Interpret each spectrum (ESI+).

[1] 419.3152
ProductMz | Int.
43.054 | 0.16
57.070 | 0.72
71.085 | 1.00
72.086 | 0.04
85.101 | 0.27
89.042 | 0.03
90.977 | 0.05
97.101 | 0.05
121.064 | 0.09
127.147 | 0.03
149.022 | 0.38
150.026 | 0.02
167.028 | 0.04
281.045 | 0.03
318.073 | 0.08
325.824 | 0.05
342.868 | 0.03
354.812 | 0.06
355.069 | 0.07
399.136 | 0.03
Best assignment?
[M+H]+ of C26H42O4; a weak lead is Diisononyl phthalate, CC(C)CCCCCCOC(=O)c1ccccc1C(=O)OCCCCCCC(C)C or something close to it. Class: Benzene and substituted derivatives. Estimated probability 0.67.
Annotated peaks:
  43.054 C3H7+
  57.070 C4H9+
  71.085 C5H11+
  85.101 C6H13+
  97.101 C7H13+
  121.064 C8H9O+
  149.022 C8H5O3+
Possible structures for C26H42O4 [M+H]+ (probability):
  Diisononyl phthalate, CC(C)CCCCCCOC(=O)c1ccccc1C(=O)OCCCCCCC(C)C: 67%
  Bis(3,5,5-trimethylhexyl) phthalate, CC(CCOC(=O)c1ccccc1C(=O)OCCC(C)CC(C)(C)C)CC(C)(C)C: 8%
  none of these: 25%

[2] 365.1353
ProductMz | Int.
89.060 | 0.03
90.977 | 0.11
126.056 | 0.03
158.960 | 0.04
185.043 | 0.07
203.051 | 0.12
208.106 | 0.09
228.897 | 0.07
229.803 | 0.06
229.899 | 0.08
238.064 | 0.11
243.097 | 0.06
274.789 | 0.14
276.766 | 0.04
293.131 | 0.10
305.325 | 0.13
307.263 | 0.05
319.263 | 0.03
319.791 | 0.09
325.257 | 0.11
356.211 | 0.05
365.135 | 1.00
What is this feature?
Low-mass fragments fit 126.056 C6H8NO2+, 89.060 C4H9O2+. No formula scored well. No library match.

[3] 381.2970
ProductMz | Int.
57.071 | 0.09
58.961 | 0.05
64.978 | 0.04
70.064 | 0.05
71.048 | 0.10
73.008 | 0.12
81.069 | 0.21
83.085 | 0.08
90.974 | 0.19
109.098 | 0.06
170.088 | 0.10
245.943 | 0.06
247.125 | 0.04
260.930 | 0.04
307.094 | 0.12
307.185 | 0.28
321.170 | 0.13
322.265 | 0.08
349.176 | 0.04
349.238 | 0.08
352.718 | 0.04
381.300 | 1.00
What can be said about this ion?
Low-mass fragments fit 83.085 C6H11+, 81.069 C6H9+. No formula scored well. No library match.

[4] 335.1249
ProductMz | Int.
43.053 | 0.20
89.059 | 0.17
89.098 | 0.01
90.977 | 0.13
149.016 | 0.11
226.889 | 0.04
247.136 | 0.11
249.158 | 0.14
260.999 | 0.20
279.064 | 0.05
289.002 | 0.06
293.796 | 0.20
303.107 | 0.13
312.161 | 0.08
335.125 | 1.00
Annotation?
Low-mass fragments fit 89.059 C4H9O2+, 43.053 C3H7+. No formula scored well. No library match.

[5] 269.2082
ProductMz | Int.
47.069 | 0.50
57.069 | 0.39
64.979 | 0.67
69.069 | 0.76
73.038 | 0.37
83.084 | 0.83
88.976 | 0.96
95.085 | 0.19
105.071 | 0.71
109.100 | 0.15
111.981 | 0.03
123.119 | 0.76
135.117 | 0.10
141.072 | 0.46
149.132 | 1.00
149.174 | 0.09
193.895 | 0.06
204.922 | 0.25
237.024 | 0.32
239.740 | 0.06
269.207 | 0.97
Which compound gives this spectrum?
Low-mass fragments fit 69.069 C5H9+, 57.069 C4H9+. No formula scored well. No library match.

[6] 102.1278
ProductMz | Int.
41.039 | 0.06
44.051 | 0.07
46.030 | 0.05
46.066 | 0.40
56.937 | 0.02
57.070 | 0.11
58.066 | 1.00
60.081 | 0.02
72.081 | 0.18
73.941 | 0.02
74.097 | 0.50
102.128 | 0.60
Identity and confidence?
[M+H]+ of C6H15N, probably Triethylamine, CCN(CC)CC. Class: Organonitrogen compounds. Estimated probability 0.80.
Annotated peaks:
  41.039 C3H5+ (C3H11N lost)
  46.066 C2H8N+ (C4H8 lost)
  57.070 C4H9+ (C2H7N lost)
  58.066 C3H8N+ (C3H8 lost)
  72.081 C4H10N+ (C2H6 lost)
  74.097 C4H12N+ (C2H4 lost)
  102.128 precursor
Possible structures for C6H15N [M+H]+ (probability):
  Triethylamine, CCN(CC)CC: 80%
  none of these: 20%

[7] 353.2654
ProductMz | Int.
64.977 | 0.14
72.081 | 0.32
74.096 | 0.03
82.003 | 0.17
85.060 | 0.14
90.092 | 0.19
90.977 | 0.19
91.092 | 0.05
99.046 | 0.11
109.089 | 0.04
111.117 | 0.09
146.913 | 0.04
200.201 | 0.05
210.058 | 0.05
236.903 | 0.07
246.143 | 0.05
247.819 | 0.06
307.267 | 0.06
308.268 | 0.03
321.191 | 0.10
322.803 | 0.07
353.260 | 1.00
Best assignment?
Low-mass fragments fit 111.117 C8H15+, 90.092 C4H12NO+, 74.096 C4H12N+, 72.081 C4H10N+. No formula scored well. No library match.

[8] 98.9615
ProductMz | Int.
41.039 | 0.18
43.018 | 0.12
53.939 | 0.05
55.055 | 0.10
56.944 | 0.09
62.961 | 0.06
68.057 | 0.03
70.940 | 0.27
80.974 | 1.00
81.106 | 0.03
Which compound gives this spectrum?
Likely inorganic or metal-containing ion. Estimated probability 0.80.

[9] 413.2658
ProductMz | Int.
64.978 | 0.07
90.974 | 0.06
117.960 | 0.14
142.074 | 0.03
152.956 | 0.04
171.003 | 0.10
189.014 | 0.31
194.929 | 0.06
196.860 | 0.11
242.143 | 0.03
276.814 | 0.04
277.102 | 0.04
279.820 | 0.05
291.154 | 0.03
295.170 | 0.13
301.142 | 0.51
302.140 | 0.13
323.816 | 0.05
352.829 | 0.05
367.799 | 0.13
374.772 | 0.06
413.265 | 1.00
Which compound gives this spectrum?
[M+Na]+ of C24H38O4; a weak lead is Dioctyl Phthalate, CCCCCCCCOC(=O)c1ccccc1C(=O)OCCCCCCCC or something close to it.

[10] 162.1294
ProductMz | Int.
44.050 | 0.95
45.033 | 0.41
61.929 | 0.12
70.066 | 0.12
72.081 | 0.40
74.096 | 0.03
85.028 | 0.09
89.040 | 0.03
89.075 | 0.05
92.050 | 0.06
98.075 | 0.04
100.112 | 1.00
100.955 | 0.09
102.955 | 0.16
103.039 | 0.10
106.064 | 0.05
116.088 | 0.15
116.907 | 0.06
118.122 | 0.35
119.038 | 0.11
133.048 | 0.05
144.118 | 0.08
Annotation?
Mass differences fit C2H6O to 116.088. Low-mass fragments fit 100.112 C6H14N+, 92.050 C6H6N+, 72.081 C4H10N+, 44.050 C2H6N+. No formula scored well. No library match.

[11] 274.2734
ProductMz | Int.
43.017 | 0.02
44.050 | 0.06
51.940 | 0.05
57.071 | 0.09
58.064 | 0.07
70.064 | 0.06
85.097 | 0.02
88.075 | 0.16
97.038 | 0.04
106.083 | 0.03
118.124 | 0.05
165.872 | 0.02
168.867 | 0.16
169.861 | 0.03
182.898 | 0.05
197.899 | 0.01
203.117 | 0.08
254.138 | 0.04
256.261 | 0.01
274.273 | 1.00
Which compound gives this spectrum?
Likely formula C16H35NO2 ([M+H]+, ion C16H36NO2+).

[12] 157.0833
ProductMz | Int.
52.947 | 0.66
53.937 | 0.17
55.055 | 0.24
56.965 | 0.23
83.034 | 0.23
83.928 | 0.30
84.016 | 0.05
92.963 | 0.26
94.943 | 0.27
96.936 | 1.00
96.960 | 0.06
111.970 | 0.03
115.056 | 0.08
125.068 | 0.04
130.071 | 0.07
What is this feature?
Likely inorganic or metal-containing ion. Estimated probability 0.80.

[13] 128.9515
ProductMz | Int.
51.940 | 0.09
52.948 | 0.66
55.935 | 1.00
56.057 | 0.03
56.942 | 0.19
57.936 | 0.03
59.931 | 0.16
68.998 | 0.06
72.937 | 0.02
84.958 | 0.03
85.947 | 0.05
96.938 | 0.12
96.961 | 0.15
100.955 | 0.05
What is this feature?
Likely inorganic or metal-containing ion. Estimated probability 0.80.

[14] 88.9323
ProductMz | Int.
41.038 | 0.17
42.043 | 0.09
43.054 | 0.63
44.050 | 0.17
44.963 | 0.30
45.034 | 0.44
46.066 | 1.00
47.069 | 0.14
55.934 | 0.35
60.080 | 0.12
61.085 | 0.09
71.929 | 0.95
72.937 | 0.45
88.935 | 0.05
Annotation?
Reads as iron adduct ion (FeHO2+). Estimated probability 0.97.

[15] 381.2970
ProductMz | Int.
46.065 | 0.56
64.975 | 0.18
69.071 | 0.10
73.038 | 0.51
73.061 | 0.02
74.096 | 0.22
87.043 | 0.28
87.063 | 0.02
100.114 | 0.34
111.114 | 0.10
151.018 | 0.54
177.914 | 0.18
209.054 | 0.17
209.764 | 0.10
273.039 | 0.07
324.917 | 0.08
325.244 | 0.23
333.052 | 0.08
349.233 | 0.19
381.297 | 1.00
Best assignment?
Low-mass fragments fit 87.043 C4H7O2+, 74.096 C4H12N+, 69.071 C5H9+, 46.065 C2H8N+. No formula scored well. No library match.

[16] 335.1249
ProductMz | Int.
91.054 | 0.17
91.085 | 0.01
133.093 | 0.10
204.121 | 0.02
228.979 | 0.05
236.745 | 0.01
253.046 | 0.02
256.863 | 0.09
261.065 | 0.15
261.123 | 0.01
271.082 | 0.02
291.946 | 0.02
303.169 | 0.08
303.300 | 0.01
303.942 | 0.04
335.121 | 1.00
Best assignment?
Low-mass fragments fit 91.085 C3H11N2O+, 91.054 C7H7+. No formula scored well. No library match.

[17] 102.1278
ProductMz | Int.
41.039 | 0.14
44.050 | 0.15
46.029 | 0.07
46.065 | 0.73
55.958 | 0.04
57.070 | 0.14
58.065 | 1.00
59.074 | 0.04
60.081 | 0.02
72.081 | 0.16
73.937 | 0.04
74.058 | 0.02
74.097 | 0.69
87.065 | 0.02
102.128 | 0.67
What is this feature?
[M+H]+ of C6H15N, probably Triethylamine, CCN(CC)CC. Class: Organonitrogen compounds. Estimated probability 0.80.
Annotated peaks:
  41.039 C3H5+ (C3H11N lost)
  44.050 C2H6N+ (C4H10 lost)
  46.065 C2H8N+ (C4H8 lost)
  57.070 C4H9+ (C2H7N lost)
  58.065 C3H8N+ (C3H8 lost)
  72.081 C4H10N+ (C2H6 lost)
  74.097 C4H12N+ (C2H4 lost)
  102.128 precursor
Possible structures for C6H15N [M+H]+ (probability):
  Triethylamine, CCN(CC)CC: 80%
  none of these: 20%

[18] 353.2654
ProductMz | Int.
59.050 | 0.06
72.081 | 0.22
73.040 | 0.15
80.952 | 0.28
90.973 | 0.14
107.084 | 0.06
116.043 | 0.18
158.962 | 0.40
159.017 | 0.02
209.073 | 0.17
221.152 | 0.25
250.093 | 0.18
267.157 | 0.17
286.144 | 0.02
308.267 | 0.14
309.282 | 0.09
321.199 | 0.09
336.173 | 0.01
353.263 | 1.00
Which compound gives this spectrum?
Low-mass fragments fit 73.040 C2H5N2O+, 72.081 C4H10N+. No formula scored well. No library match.

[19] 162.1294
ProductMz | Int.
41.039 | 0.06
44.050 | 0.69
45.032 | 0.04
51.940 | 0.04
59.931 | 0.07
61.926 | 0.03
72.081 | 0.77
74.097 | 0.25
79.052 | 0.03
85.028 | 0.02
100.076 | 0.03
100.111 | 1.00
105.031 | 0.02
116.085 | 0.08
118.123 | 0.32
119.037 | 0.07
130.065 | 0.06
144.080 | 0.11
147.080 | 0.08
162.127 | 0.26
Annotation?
Low-mass fragments fit 100.111 C6H14N+, 72.081 C4H10N+, 44.050 C2H6N+, 41.039 C3H5+. No formula scored well. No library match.

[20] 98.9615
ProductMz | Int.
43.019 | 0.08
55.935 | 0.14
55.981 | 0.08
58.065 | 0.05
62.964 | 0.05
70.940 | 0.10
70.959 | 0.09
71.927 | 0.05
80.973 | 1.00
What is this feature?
Likely inorganic or metal-containing ion. Estimated probability 0.80.

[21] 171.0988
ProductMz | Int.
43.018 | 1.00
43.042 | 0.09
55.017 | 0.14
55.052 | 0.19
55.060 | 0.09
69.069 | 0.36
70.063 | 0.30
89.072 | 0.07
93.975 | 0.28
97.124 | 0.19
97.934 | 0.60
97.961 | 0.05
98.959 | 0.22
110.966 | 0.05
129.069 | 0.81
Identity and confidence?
Low-mass fragments fit 55.017 C3H3O+. No formula scored well. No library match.

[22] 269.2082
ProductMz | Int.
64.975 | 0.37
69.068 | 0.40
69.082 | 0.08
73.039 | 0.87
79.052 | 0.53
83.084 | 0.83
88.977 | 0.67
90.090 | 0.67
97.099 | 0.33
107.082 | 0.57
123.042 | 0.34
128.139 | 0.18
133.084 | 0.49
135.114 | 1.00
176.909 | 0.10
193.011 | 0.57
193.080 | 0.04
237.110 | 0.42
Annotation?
Ion formula probably C14H30NaO3+. Some main peaks are unassigned, so the spectrum may be mixed.

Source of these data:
Sample origin: Homo sapiens
Acquired on: 6545 Q-TOF LC/MS
Data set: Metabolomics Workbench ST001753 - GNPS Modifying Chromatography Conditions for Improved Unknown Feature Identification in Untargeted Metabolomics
